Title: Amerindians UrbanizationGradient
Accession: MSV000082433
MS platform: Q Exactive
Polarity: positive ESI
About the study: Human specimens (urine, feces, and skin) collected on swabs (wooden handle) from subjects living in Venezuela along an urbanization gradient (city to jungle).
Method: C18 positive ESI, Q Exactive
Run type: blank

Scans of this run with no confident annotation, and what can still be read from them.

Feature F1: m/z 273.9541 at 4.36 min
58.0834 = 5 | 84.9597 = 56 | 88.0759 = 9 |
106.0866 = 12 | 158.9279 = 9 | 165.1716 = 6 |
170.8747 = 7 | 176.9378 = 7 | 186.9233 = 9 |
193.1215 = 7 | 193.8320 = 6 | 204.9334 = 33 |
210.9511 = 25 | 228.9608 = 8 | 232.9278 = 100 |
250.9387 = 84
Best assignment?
Likely inorganic or metal-containing ion. Confidence 0.80.

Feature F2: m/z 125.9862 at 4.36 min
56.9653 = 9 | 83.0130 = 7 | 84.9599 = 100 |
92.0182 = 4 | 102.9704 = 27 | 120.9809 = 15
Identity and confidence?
Probably not a sample metabolite as such: calcium adduct ion, CaC3H4NO2+. Confidence 0.65.

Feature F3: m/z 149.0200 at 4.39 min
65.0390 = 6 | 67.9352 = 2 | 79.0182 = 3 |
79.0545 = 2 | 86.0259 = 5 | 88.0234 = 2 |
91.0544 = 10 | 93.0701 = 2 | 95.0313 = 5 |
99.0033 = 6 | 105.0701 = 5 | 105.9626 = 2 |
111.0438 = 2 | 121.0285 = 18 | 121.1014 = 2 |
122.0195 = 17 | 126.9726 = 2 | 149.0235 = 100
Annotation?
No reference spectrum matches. No formula scored well. By mass alone: 79.0182 C5H3O+, 65.0390 C5H5+.

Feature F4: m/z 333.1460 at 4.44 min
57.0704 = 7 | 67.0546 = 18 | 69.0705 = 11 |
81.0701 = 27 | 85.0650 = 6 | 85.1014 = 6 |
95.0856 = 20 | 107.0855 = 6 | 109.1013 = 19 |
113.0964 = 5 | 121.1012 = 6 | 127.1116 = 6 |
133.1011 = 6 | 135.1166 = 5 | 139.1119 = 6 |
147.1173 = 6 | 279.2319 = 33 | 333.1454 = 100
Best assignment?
Ion formula probably C17H26KO4+. This ion alone may not settle the call. Confidence 0.59.
Fragment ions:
  m/z 57.0704 C4H9+
  m/z 67.0546 C5H7+
  m/z 69.0705 C5H9+
  m/z 81.0701 C6H9+
  m/z 85.0650 C5H9O+
  m/z 85.1014 C6H13+
  m/z 95.0856 C7H11+
  m/z 107.0855 C8H11+
  m/z 109.1013 C8H13+
  m/z 113.0964 C7H13O+
  m/z 121.1012 C9H13+
  m/z 127.1116 C8H15O+
  m/z 133.1011 C10H13+
  m/z 135.1166 C10H15+
  m/z 139.1119 C9H15O+
  m/z 147.1173 C11H15+
  m/z 333.1454 precursor

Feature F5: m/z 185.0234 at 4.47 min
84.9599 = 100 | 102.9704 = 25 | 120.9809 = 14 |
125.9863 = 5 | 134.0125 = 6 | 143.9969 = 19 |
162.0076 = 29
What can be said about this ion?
Probably not a sample metabolite as such: calcium adduct ion, CaC5H9N2O3+. Confidence 0.93.

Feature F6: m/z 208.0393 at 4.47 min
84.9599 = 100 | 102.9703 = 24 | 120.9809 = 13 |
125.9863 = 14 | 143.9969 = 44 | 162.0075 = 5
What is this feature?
Probably not a sample metabolite as such: calcium adduct ion, CaC7H10N3O2+. Confidence 0.80.

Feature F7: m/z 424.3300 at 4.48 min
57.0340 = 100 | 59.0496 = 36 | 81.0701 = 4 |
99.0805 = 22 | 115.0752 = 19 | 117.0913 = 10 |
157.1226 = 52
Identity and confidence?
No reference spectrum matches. No formula scored well. By mass alone: 157.1226 C9H17O2+, 117.0913 C6H13O2+, 99.0805 C6H11O+, 59.0496 C3H7O+, 57.0340 C3H5O+.

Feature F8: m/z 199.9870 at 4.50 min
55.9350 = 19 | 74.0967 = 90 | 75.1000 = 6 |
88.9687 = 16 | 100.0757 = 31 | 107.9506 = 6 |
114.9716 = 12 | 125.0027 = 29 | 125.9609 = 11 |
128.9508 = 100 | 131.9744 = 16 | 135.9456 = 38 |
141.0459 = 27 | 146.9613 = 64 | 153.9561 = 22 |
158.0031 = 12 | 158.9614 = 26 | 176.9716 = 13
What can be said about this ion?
Likely inorganic or metal-containing ion. Confidence 0.80.

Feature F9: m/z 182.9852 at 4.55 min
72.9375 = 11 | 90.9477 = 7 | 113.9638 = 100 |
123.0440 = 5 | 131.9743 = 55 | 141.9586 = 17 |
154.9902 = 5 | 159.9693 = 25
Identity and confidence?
Likely inorganic or metal-containing ion. Confidence 0.80.

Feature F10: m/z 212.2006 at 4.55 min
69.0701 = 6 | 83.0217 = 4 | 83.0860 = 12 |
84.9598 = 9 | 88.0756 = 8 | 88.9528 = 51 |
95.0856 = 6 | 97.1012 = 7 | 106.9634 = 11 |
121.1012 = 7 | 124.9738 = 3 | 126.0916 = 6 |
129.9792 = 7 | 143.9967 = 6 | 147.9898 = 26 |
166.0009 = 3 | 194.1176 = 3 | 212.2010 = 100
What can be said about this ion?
Ion C13H26NO+, likely [M+H]+ of C13H25NO; structure open.

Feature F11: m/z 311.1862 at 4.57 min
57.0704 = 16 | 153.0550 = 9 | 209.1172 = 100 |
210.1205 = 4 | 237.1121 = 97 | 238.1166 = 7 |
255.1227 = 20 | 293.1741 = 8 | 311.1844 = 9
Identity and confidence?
Ion C17H27O5+, likely [M+H]+ of C17H26O5; structure open. Confidence 0.82.
Fragment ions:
  m/z 57.0704 C4H9+
  m/z 153.0550 C8H9O3+
  m/z 209.1172 C12H17O3+
  m/z 237.1121 C13H17O4+ (C4H10O lost)
  m/z 255.1227 C13H19O5+ (C4H8 lost)
  m/z 293.1741 C17H25O4+ (H2O lost)
  m/z 311.1844 precursor

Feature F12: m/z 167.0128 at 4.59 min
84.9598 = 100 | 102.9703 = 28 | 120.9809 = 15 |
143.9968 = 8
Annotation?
Likely inorganic or metal-containing ion. Confidence 0.80.

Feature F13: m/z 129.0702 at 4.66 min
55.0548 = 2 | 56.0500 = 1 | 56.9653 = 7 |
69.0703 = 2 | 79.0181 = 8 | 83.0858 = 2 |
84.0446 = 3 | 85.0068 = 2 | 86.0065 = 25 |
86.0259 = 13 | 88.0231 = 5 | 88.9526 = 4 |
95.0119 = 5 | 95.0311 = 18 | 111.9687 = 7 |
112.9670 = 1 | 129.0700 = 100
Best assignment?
Ion formula probably C10H9+.

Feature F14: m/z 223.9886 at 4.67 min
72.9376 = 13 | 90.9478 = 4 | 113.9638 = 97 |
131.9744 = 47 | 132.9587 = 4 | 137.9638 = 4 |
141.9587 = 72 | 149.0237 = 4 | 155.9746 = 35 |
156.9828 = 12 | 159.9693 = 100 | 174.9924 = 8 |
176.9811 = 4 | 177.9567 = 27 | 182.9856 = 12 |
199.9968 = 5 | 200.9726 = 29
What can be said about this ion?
Likely inorganic or metal-containing ion. Confidence 0.80.

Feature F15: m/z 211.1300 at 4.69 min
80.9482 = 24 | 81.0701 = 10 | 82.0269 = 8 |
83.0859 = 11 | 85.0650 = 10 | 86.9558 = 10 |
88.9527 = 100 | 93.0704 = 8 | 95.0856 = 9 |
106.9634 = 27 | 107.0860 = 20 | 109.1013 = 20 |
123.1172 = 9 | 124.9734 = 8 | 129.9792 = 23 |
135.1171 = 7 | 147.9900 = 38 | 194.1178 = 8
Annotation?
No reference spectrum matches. No formula scored well. By mass alone: 85.0650 C5H9O+, 83.0859 C6H11+.

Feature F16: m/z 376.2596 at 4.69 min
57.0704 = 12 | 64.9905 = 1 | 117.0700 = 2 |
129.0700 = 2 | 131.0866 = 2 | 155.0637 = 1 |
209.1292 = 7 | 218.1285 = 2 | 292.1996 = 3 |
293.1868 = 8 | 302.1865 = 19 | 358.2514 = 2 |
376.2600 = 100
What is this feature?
Likely CC(C)(C)C(=O)Nc1cc(NC(=O)C(C)(C)C)cc(NC(=O)C(C)(C)C)c1 (C21H33N3O3, [M+H]+). Confidence 0.74.
Fragment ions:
  m/z 57.0704 C4H9+ (piece *C(C)(C)C)
  m/z 117.0700 C9H9+
  m/z 129.0700 C10H9+
  m/z 131.0866 C10H11+
  m/z 209.1292 C11H17N2O2+
  m/z 218.1285 C12H16N3O+
  m/z 293.1868 C16H25N2O3+ (C5H9N lost)
  m/z 302.1865 C17H24N3O2+ (C4H10O lost)
  m/z 376.2600 precursor
Ranked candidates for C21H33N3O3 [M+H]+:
  CC(C)(C)C(=O)Nc1cc(NC(=O)C(C)(C)C)cc(NC(=O)C(C)(C)C)c1: 74%
  something else: 26%

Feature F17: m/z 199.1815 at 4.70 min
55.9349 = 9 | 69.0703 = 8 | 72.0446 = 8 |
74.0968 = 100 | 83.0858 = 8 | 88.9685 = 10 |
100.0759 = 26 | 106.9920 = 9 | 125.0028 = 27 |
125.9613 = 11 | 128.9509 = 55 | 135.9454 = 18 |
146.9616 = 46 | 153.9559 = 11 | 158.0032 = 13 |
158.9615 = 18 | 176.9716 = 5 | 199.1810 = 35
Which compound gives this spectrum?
Ion formula probably C11H23N2O+. This spectrum alone may not be enough to confirm it. Much of the strong signal is not assigned to this ion.

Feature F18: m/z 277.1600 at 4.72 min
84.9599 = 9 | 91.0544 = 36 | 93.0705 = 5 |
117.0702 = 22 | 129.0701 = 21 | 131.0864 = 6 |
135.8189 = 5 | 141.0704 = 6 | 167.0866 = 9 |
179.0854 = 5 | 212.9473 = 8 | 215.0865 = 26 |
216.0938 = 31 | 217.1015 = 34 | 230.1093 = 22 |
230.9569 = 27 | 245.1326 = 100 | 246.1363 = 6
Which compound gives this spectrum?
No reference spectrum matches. Candidate ion formulas, none certain: C20H21O+, score 0.62. Assuming C20H21O+: main product ions: 245.1326 C19H17+, 217.1015 C17H13+, 215.0865 C17H11+, 179.0854 C14H11+, 167.0866 C13H11+, 141.0704 C11H9+, 131.0864 C10H11+, 129.0701 C10H9+, 117.0702 C9H9+, 93.0705 C7H9+, 91.0544 C7H7+.

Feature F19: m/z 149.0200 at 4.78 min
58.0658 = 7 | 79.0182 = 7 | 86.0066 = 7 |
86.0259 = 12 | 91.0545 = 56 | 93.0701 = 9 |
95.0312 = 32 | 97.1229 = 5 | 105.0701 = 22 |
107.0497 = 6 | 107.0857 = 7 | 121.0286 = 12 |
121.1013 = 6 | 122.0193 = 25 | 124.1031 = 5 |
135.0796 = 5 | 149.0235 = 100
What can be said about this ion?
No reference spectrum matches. No formula scored well. By mass alone: 79.0182 C5H3O+.

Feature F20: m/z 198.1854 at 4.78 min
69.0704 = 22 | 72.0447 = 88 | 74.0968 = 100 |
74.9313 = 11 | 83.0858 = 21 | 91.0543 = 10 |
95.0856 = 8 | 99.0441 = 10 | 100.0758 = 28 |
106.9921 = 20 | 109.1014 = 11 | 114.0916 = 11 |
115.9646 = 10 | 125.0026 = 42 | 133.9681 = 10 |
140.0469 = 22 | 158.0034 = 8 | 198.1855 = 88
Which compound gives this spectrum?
Ion C12H24NO+, likely [M+H]+ of C12H23NO; structure open. Confidence 0.77.
Fragment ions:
  m/z 69.0704 C5H9+
  m/z 72.0447 C3H6NO+
  m/z 74.0968 C4H12N+
  m/z 83.0858 C6H11+
  m/z 91.0543 C7H7+
  m/z 95.0856 C7H11+
  m/z 100.0758 C5H10NO+ (C7H14 lost)
  m/z 109.1014 C8H13+ (C4H11NO lost)
  m/z 114.0916 C6H12NO+ (C6H12 lost)
  m/z 198.1855 precursor

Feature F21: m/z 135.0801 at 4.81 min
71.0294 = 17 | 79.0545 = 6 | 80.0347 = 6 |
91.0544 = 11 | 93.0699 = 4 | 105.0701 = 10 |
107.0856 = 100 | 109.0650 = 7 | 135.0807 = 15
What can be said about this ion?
Ion C9H11O+, likely [M+H]+ of C9H10O; structure open. Confidence 0.87.
Fragment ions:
  m/z 79.0545 C6H7+ (C3H4O lost)
  m/z 91.0544 C7H7+ (C2H4O lost)
  m/z 93.0699 C7H9+ (C2H2O lost)
  m/z 105.0701 C8H9+ (CH2O lost)
  m/z 107.0856 C8H11+ (CO lost)
  m/z 109.0650 C7H9O+ (C2H2 lost)
  m/z 135.0807 precursor
Ranked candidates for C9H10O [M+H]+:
  3,4-Dimethylbenzaldehyde, Cc1ccc(C=O)cc1C: 15%
  2,4-Dimethylbenzaldehyde, Cc1ccc(C=O)c(C)c1: 7%
  3,5-Dimethylbenzaldehyde, Cc1cc(C)cc(C=O)c1: 4%
  something else: 74%

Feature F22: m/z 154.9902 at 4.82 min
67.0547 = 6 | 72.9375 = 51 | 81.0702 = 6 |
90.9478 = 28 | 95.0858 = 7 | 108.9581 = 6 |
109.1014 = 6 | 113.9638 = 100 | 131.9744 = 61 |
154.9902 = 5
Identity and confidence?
Likely inorganic or metal-containing ion. Confidence 0.80.

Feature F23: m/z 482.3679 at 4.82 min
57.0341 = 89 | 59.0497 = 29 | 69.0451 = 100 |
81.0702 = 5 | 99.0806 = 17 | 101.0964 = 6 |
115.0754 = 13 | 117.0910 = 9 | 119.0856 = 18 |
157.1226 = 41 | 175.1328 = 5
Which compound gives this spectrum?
Ion formula probably C24H52NO8+. Confidence 0.69.
Fragment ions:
  m/z 57.0341 C3H5O+
  m/z 59.0497 C3H7O+
  m/z 81.0702 C6H9+
  m/z 99.0806 C6H11O+
  m/z 101.0964 C6H13O+
  m/z 115.0754 C6H11O2+
  m/z 117.0910 C6H13O2+
  m/z 119.0856 C9H11+
  m/z 157.1226 C9H17O2+
  m/z 175.1328 C9H19O3+
Ranked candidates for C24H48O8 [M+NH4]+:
  C=CCOCC(C)OCC(C)OCC(C)OCC(C)OCC(C)OCC(C)OCC(C)O (in silico): 15%
  something else: 85%

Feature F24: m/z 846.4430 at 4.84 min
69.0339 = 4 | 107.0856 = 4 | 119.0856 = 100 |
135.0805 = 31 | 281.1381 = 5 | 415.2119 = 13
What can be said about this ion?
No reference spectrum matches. No formula scored well. By mass alone: 135.0805 C9H11O+, 119.0856 C9H11+.

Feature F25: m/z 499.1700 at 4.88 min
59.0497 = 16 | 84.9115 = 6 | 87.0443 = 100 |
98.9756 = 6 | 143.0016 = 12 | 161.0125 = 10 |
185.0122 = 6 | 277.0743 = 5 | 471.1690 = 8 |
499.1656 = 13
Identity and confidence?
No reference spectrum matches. No formula scored well. By mass alone: 87.0443 C4H7O2+, 59.0497 C3H7O+.
